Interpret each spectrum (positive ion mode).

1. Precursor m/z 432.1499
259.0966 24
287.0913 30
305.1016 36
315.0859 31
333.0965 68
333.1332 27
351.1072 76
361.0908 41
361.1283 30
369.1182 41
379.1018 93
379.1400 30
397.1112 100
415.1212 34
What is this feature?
Ion C18H26NO11+, likely [M+NH4]+ of C18H22O11; structure open. Eluted at 2.7 min.
Fragment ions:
- 259.0966: C15H15O4+ (C3H11NO7 lost)
- 287.0913: C16H15O5+ (C2H11NO6 lost)
- 305.1016: C16H17O6+ (C2H9NO5 lost)
- 315.0859: C17H15O6+ (CH11NO5 lost)
- 333.0965: C17H17O7+ (CH9NO4 lost)
- 351.1072: C17H19O8+ (CH7NO3 lost)
- 361.0908: C18H17O8+ (H9NO3 lost)
- 369.1182: C17H21O9+ (CH5NO2 lost)
- 379.1018: C18H19O9+ (2 H2O + NH3 lost)

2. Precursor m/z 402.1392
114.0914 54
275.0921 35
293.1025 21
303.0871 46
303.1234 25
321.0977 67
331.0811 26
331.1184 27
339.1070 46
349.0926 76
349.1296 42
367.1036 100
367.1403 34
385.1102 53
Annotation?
Composition C17H24NO10+; not identified further. Eluted at 2.6 min.
Fragment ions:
- 275.0921: C15H15O5+ (C2H9NO5 lost)
- 293.1025: C15H17O6+ (C2H7NO4 lost)
- 303.0871: C16H15O6+ (CH9NO4 lost)
- 321.0977: C16H17O7+ (CH7NO3 lost)
- 331.0811: C17H15O7+ (H9NO3 lost)
- 339.1070: C16H19O8+ (CH5NO2 lost)
- 349.0926: C17H17O8+ (2 H2O + NH3 lost)

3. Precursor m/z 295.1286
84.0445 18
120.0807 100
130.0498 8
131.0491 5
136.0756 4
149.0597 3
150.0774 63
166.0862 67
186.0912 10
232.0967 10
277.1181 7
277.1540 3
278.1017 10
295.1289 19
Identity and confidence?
[M+H]+ of C14H18N2O5, probably Glutamylphenylalanine, NC(CCC(=O)NC(Cc1ccccc1)C(=O)O)C(=O)O. Class: Carboxylic acids and derivatives. Eluted at 3.1 min.
Fragment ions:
- 84.0445: C4H6NO+
- 120.0807: C8H10N+ phenylalanine immonium
- 130.0498: C5H8NO3+ (C9H11NO2 lost)
- 131.0491: C9H7O+ (C5H12N2O4 lost)
- 136.0756: C8H10NO+ (C6H9NO4 lost)
- 166.0862: C9H12NO2+ (C5H7NO3 lost)
- 186.0912: C12H12NO+ (C2H7NO4 lost)
- 232.0967: C13H14NO3+ (CH5NO2 lost)
- 277.1181: C14H17N2O4+ (H2O lost)
- 278.1017: C14H16NO5+ (NH3 lost)
- 295.1289: C14H19N2O5+ (precursor)
Possible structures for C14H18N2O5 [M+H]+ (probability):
- Glutamylphenylalanine, NC(CCC(=O)NC(Cc1ccccc1)C(=O)O)C(=O)O: 0.78
- something else: 0.22

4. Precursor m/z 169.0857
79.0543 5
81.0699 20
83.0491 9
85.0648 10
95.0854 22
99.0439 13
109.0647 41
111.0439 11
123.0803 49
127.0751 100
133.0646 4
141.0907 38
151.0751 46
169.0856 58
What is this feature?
Composition C9H13O3+; not identified further. This scan alone may not settle the call. Eluted at 3.1 min.
Fragment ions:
- 79.0543: C6H7+ (C3H6O3 lost)
- 81.0699: C6H9+ (C3H4O3 lost)
- 83.0491: C5H7O+ (C4H6O2 lost)
- 85.0648: C5H9O+ (C4H4O2 lost)
- 95.0854: C7H11+ (C2H2O3 lost)
- 99.0439: C5H7O2+ (C4H6O lost)
- 109.0647: C7H9O+ (C2H4O2 lost)
- 111.0439: C6H7O2+ (C3H6O lost)
- 127.0751: C7H11O2+ (C2H2O lost)
- 133.0646: C9H9O+ (2 H2O lost)
- 141.0907: C8H13O2+ (CO lost)
- 151.0751: C9H11O2+ (H2O lost)
- 169.0856: C9H13O3+ (precursor)

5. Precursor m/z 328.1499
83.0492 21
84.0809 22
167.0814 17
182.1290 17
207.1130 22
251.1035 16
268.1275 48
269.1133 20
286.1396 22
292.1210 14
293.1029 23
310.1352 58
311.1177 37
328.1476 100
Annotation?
Mass differences fit C2H2O to 286.1396. Fragments with one fitting formula: 167.0814 C8H11N2O2+, 84.0809 C5H10N+, 83.0492 C5H7O+. Often a marker: 84.0809 (lysine or pipecolate immonium); isomers are possible. Eluted at 2.5 min.

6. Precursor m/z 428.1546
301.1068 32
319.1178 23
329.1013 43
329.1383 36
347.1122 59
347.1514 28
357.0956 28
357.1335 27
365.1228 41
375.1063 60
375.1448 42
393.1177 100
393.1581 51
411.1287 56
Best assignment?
Ion C19H26NO10+, likely [M+NH4]+ of C19H22O10; structure open. Eluted at 3.6 min.
Fragment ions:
- 301.1068: C17H17O5+ (C2H9NO5 lost)
- 319.1178: C17H19O6+ (C2H7NO4 lost)
- 329.1013: C18H17O6+ (CH9NO4 lost)
- 347.1122: C18H19O7+ (CH7NO3 lost)
- 365.1228: C18H21O8+ (CH5NO2 lost)
- 375.1063: C19H19O8+ (2 H2O + NH3 lost)
- 393.1177: C19H21O9+ (H2O + NH3 lost)
- 411.1287: C19H23O10+ (NH3 lost)

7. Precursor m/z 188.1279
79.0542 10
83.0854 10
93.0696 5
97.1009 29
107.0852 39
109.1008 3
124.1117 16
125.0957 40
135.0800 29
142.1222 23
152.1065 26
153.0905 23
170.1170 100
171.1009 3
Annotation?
[M+H]+ of C9H17NO3; best candidate, uncertain: 9-amino-9-oxononanoic acid, NC(=O)CCCCCCCC(=O)O. Class: Fatty Acyls. Eluted at 4.1 min.
Fragment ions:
- 79.0542: C6H7+ (C3H11NO3 lost)
- 83.0854: C6H11+ (C3H7NO3 lost)
- 93.0696: C7H9+ (C2H9NO3 lost)
- 97.1009: C7H13+ (C2H5NO3 lost)
- 107.0852: C8H11+ (CH7NO3 lost)
- 124.1117: C8H14N+ (CH2O2 + H2O lost)
- 125.0957: C8H13O+ (CH5NO2 lost)
- 135.0800: C9H11O+ (2 H2O + NH3 lost)
- 142.1222: C8H16NO+ (CH2O2 lost)
- 152.1065: C9H14NO+ (2 H2O lost)
- 153.0905: C9H13O2+ (H2O + NH3 lost)
- 170.1170: C9H16NO2+ (H2O lost)
Possible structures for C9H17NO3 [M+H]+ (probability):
- 9-amino-9-oxononanoic acid, NC(=O)CCCCCCCC(=O)O: 0.53
- 8-amino-7-oxononanoic acid, CC(N)C(=O)CCCCCC(=O)O: 0.07
- 8-amino-2-methyl-8-oxooctanoic acid, CC(CCCCCC(N)=O)C(=O)O: 0.05
- something else: 0.35

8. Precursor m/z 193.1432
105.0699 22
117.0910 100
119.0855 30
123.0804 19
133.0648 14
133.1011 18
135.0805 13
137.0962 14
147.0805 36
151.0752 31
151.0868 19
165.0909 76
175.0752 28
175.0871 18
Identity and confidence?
Ion C9H21O4+, likely [M+H]+ of C9H20O4; structure open. Eluted at 3.5 min.

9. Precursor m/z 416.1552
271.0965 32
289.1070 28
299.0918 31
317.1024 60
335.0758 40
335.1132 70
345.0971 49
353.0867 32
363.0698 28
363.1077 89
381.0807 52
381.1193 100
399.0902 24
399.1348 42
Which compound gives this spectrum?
Ion C18H26NO10+, likely [M+NH4]+ of C18H22O10; structure open. Eluted at 2.3 min.
Fragment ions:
- 271.0965: C16H15O4+ (C2H11NO6 lost)
- 289.1070: C16H17O5+ (C2H9NO5 lost)
- 299.0918: C17H15O5+ (CH11NO5 lost)
- 317.1024: C17H17O6+ (CH9NO4 lost)
- 335.0758: C16H15O8+ (C2H11NO2 lost)
- 335.1132: C17H19O7+ (CH7NO3 lost)
- 345.0971: C18H17O7+ (H9NO3 lost)
- 353.0867: C16H17O9+ (C2H9NO lost)
- 363.1077: C18H19O8+ (2 H2O + NH3 lost)

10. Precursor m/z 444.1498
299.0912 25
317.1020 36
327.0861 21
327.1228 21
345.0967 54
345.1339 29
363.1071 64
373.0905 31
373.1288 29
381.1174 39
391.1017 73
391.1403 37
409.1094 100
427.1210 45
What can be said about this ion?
Ion C19H26NO11+, likely [M+NH4]+ of C19H22O11; structure open. Eluted at 2.8 min.
Fragment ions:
- 299.0912: C17H15O5+ (C2H11NO6 lost)
- 317.1020: C17H17O6+ (C2H9NO5 lost)
- 327.0861: C18H15O6+ (CH11NO5 lost)
- 345.0967: C18H17O7+ (CH9NO4 lost)
- 363.1071: C18H19O8+ (CH7NO3 lost)
- 381.1174: C18H21O9+ (CH5NO2 lost)
- 391.1017: C19H19O9+ (2 H2O + NH3 lost)

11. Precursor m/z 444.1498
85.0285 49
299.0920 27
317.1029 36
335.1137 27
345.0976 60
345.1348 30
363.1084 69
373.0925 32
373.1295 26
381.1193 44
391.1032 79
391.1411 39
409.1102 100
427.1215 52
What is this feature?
Ion C19H26NO11+, likely [M+NH4]+ of C19H22O11; structure open. Eluted at 2.7 min.
Fragment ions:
- 85.0285: C4H5O2+
- 299.0920: C17H15O5+ (C2H11NO6 lost)
- 317.1029: C17H17O6+ (C2H9NO5 lost)
- 345.0976: C18H17O7+ (CH9NO4 lost)
- 363.1084: C18H19O8+ (CH7NO3 lost)
- 373.0925: C19H17O8+ (H9NO3 lost)
- 391.1032: C19H19O9+ (2 H2O + NH3 lost)

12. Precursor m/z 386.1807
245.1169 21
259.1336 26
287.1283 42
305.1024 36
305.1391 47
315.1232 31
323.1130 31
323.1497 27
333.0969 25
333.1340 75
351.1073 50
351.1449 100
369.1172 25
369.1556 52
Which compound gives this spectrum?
Ion C18H28NO8+, likely [M+NH4]+ of C18H24O8; structure open. Eluted at 4.3 min.
Fragment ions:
- 245.1169: C15H17O3+ (C3H11NO5 lost)
- 259.1336: C16H19O3+ (C2H9NO5 lost)
- 287.1283: C17H19O4+ (CH9NO4 lost)
- 305.1024: C16H17O6+ (C2H11NO2 lost)
- 305.1391: C17H21O5+ (CH7NO3 lost)
- 315.1232: C18H19O5+ (H9NO3 lost)
- 323.1130: C16H19O7+ (C2H9NO lost)
- 323.1497: C17H23O6+ (CH5NO2 lost)
- 333.1340: C18H21O6+ (2 H2O + NH3 lost)

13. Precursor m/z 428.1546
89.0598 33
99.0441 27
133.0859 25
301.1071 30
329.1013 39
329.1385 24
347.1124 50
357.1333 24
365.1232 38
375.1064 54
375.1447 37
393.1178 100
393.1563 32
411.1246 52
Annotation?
Ion C19H26NO10+, likely [M+NH4]+ of C19H22O10; structure open. Eluted at 3.5 min.
Fragment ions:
- 89.0598: C4H9O2+
- 99.0441: C5H7O2+
- 133.0859: C6H13O3+
- 301.1071: C17H17O5+ (C2H9NO5 lost)
- 329.1013: C18H17O6+ (CH9NO4 lost)
- 347.1124: C18H19O7+ (CH7NO3 lost)
- 365.1232: C18H21O8+ (CH5NO2 lost)
- 375.1064: C19H19O8+ (2 H2O + NH3 lost)
- 393.1178: C19H21O9+ (H2O + NH3 lost)

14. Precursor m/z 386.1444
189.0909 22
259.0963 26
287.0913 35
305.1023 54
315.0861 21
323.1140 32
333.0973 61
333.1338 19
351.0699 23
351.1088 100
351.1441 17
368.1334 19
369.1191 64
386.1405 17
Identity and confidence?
Ion C17H24NO9+, likely [M+NH4]+ of C17H20O9; structure open. Eluted at 2.5 min.
Fragment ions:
- 189.0909: C12H13O2+ (C5H11NO7 lost)
- 259.0963: C15H15O4+ (C2H9NO5 lost)
- 287.0913: C16H15O5+ (CH9NO4 lost)
- 305.1023: C16H17O6+ (CH7NO3 lost)
- 315.0861: C17H15O6+ (H9NO3 lost)
- 333.0973: C17H17O7+ (2 H2O + NH3 lost)
- 368.1334: C17H22NO8+ (H2O lost)
- 369.1191: C17H21O9+ (NH3 lost)
- 386.1405: C17H24NO9+ (precursor)

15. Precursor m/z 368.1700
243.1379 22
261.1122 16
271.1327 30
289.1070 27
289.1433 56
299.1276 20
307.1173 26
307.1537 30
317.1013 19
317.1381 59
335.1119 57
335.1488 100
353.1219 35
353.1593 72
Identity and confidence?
Tentative composition C18H26NO7+. Eluted at 5.1 min.

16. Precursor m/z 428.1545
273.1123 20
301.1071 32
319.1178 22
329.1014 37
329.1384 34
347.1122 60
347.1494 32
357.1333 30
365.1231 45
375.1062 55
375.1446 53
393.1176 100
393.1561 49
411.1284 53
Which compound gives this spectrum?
Ion C19H26NO10+, likely [M+NH4]+ of C19H22O10; structure open. Eluted at 3.7 min.
Fragment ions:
- 273.1123: C16H17O4+ (C3H9NO6 lost)
- 301.1071: C17H17O5+ (C2H9NO5 lost)
- 319.1178: C17H19O6+ (C2H7NO4 lost)
- 329.1014: C18H17O6+ (CH9NO4 lost)
- 347.1122: C18H19O7+ (CH7NO3 lost)
- 365.1231: C18H21O8+ (CH5NO2 lost)
- 375.1062: C19H19O8+ (2 H2O + NH3 lost)
- 393.1176: C19H21O9+ (H2O + NH3 lost)
- 411.1284: C19H23O10+ (NH3 lost)

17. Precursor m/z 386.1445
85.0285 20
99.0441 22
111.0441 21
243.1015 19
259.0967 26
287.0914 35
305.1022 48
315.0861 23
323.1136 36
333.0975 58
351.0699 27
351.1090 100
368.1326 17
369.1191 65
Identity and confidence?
Ion C17H24NO9+, likely [M+NH4]+ of C17H20O9; structure open. Eluted at 2.3 min.
Fragment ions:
- 85.0285: C4H5O2+
- 99.0441: C5H7O2+
- 111.0441: C6H7O2+
- 243.1015: C15H15O3+ (C2H9NO6 lost)
- 259.0967: C15H15O4+ (C2H9NO5 lost)
- 287.0914: C16H15O5+ (CH9NO4 lost)
- 305.1022: C16H17O6+ (CH7NO3 lost)
- 315.0861: C17H15O6+ (H9NO3 lost)
- 333.0975: C17H17O7+ (2 H2O + NH3 lost)

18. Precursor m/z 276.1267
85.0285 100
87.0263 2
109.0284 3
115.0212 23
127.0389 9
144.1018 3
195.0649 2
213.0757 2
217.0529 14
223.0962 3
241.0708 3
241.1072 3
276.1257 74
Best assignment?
Tentative composition C12H22NO4S+. Eluted at 2.3 min.
Fragment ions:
- 85.0285: C4H5O2+ (C8H17NO2S lost)
- 115.0212: C5H7OS+ (C7H15NO3 lost)
- 127.0389: C6H7O3+ (C6H15NOS lost)
- 217.0529: C9H13O4S+ (C3H9N lost)
- 276.1257: C12H22NO4S+ (precursor)

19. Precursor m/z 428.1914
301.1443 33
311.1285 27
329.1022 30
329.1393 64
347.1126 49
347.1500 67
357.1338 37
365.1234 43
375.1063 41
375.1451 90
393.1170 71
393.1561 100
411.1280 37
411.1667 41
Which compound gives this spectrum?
Ion C20H30NO9+, likely [M+NH4]+ of C20H26O9; structure open. Eluted at 4.3 min.

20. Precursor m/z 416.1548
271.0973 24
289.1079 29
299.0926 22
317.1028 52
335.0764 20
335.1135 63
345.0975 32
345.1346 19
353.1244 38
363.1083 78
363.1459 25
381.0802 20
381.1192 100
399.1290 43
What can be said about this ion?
Ion C18H26NO10+, likely [M+NH4]+ of C18H22O10; structure open. Eluted at 2.9 min.
Fragment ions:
- 271.0973: C16H15O4+ (C2H11NO6 lost)
- 289.1079: C16H17O5+ (C2H9NO5 lost)
- 317.1028: C17H17O6+ (CH9NO4 lost)
- 335.0764: C16H15O8+ (C2H11NO2 lost)
- 335.1135: C17H19O7+ (CH7NO3 lost)
- 345.0975: C18H17O7+ (H9NO3 lost)
- 363.1083: C18H19O8+ (2 H2O + NH3 lost)
- 399.1290: C18H23O10+ (NH3 lost)

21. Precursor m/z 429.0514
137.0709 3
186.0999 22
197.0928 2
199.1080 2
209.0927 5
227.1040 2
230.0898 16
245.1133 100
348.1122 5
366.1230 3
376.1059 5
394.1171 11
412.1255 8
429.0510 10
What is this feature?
Ranked ion formulas (unconfirmed): C17H18ClN2O7S+, score 0.13. Eluted at 2.7 min.

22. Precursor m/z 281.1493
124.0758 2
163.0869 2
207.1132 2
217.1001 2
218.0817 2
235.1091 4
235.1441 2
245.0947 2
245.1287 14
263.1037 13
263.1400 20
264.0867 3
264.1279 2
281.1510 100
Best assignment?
Composition C14H21N2O4+; not identified further. Eluted at 2.2 min.

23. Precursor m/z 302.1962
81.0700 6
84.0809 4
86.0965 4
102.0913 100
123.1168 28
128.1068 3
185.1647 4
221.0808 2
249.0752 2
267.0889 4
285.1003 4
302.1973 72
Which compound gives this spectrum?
[M+H]+ of C15H27NO5; best candidate, uncertain: CC1(C)CC(OC(=O)CCC(=O)O)CC(C)(C)N1CCO. Eluted at 2.4 min.
Fragment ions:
- 81.0700: C6H9+
- 86.0965: C5H12N+
- 102.0913: C5H12NO+
- 123.1168: C9H15+ (C6H13NO5 lost)
- 302.1973: C15H28NO5+ (precursor)
Possible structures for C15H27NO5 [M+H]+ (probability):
- CC1(C)CC(OC(=O)CCC(=O)O)CC(C)(C)N1CCO: 0.64
- CC1(C)CC(O)CC(C)(C)N1CCOC(=O)CCC(=O)O: 0.05
- CCON1C(C)(C)CC(OC(=O)CCC(=O)O)CC1(C)C: 0.04
- CC(O)N1C(C)(C)CC(OC(=O)CCC(=O)O)CC1(C)C: 0.03
- something else: 0.24

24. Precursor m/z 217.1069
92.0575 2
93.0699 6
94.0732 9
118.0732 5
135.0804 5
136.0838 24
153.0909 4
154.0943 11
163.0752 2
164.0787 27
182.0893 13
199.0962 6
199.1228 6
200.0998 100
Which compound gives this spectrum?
Composition C10H17O5+; not identified further. This ion alone may not settle the call. Some main peaks are unassigned, so the spectrum may be mixed. Eluted at 3.5 min.

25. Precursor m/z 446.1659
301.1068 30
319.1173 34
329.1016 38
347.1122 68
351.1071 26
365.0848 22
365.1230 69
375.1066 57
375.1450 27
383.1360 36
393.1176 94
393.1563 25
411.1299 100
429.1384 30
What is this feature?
Ion C19H28NO11+, likely [M+NH4]+ of C19H24O11; structure open. Eluted at 3.2 min.
Fragment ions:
- 301.1068: C17H17O5+ (C2H11NO6 lost)
- 319.1173: C17H19O6+ (C2H9NO5 lost)
- 329.1016: C18H17O6+ (CH11NO5 lost)
- 347.1122: C18H19O7+ (CH9NO4 lost)
- 351.1071: C17H19O8+ (C2H9NO3 lost)
- 365.1230: C18H21O8+ (CH7NO3 lost)
- 375.1066: C19H19O8+ (H9NO3 lost)
- 393.1176: C19H21O9+ (2 H2O + NH3 lost)
- 429.1384: C19H25O11+ (NH3 lost)

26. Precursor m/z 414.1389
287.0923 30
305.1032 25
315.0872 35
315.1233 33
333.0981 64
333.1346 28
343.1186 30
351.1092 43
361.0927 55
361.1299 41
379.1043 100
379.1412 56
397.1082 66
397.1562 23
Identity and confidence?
Ion C18H24NO10+, likely [M+NH4]+ of C18H20O10; structure open. Eluted at 2.7 min.

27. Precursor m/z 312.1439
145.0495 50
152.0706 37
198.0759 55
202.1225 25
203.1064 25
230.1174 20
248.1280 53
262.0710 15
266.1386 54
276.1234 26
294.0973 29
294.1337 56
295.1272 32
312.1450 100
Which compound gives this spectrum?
Tentatively Domoic acid, CC(=CC=CC(C)C(=O)O)C1CNC(C(=O)O)C1CC(=O)O or a related isomer (C15H21NO6, [M+H]+). Eluted at 3.3 min.
Fragment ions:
- 145.0495: C6H9O4+ (C9H13NO2 lost)
- 152.0706: C8H10NO2+ (C7H12O4 lost)
- 198.0759: C9H12NO4+ (C6H10O2 lost)
- 202.1225: C13H16NO+ (C2H6O5 lost)
- 203.1064: C13H15O2+ (C2H7NO4 lost)
- 230.1174: C14H16NO2+ (CH6O4 lost)
- 248.1280: C14H18NO3+ (CH2O2 + H2O lost)
- 266.1386: C14H20NO4+ (CH2O2 lost)
- 276.1234: C15H18NO4+ (2 H2O lost)
- 294.1337: C15H20NO5+ (H2O lost)
- 312.1450: C15H22NO6+ (precursor)
Possible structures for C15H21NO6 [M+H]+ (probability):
- Domoic acid, CC(=CC=CC(C)C(=O)O)C1CNC(C(=O)O)C1CC(=O)O: 0.44
- something else: 0.56

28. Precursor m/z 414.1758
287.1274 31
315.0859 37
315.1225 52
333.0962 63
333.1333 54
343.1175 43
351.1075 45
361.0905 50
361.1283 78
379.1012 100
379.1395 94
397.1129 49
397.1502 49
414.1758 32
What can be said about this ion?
Ion C19H28NO9+, likely [M+NH4]+ of C19H24O9; structure open. Eluted at 3.3 min.
Fragment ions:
- 287.1274: C17H19O4+ (C2H9NO5 lost)
- 315.0859: C17H15O6+ (C2H13NO3 lost)
- 315.1225: C18H19O5+ (CH9NO4 lost)
- 333.0962: C17H17O7+ (C2H11NO2 lost)
- 333.1333: C18H21O6+ (CH7NO3 lost)
- 343.1175: C19H19O6+ (H9NO3 lost)
- 351.1075: C17H19O8+ (C2H9NO lost)
- 361.1283: C19H21O7+ (2 H2O + NH3 lost)
- 379.1395: C19H23O8+ (H2O + NH3 lost)
- 397.1502: C19H25O9+ (NH3 lost)
- 414.1758: C19H28NO9+ (precursor)

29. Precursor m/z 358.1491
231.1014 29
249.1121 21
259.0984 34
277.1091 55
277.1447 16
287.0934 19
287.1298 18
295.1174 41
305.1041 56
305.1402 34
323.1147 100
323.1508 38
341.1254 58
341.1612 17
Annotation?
Composition C16H24NO8+; not identified further. This scan alone may not settle the call. Eluted at 3.8 min.

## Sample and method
Source given for the study: environmental samples
Instrument: Q Exactive
Sample metadata: material: surface seawater dissolved organic matter; setting: pier surface seawater; extract: solid phase extraction (PPL)
Project: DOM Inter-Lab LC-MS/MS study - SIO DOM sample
Keywords: DOM, LC-MS/MS, Inter-Lab comparison
